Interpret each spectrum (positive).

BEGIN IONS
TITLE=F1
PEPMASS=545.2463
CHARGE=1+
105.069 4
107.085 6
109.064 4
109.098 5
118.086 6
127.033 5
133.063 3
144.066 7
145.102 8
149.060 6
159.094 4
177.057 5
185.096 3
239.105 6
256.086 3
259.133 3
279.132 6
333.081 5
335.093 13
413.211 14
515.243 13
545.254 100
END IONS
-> Small ions: 145.102 C11H13+, 118.086 C5H12NO2+, 105.069 C8H9+. Formula: undetermined. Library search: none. tR 4.7 min.

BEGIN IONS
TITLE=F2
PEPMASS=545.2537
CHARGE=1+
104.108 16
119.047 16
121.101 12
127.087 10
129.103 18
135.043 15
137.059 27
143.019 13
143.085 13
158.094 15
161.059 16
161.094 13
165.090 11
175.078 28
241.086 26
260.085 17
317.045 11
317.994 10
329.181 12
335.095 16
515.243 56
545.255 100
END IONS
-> Precursor loses CH2O to 515.243. Small ions: 127.087 C6H11N2O+, 121.101 C9H13+. Formula: undetermined. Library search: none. tR 4.7 min.

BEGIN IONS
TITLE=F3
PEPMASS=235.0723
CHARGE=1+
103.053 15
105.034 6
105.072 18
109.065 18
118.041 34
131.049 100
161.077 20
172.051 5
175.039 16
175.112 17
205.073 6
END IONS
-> Ion formula probably C11H16KO3+. This ion alone may not settle the call. (p = 0.76). tR 4.7 min.
Assigned peaks: m/z 131.049 C9H7O+; m/z 109.065 C7H9O+; m/z 105.034 C7H5O+; m/z 103.053 C8H7+

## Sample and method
Organism or sample type: Oldenlandia diffusa
Mass spectrometer: 6545 Q-TOF LC/MS
Preparation in this study: 50% ethanol extract; LC-Q-TOF (Agilent 6545), positive ion mode, data-dependent acquisition.
Extract: 50% ethanol
Material: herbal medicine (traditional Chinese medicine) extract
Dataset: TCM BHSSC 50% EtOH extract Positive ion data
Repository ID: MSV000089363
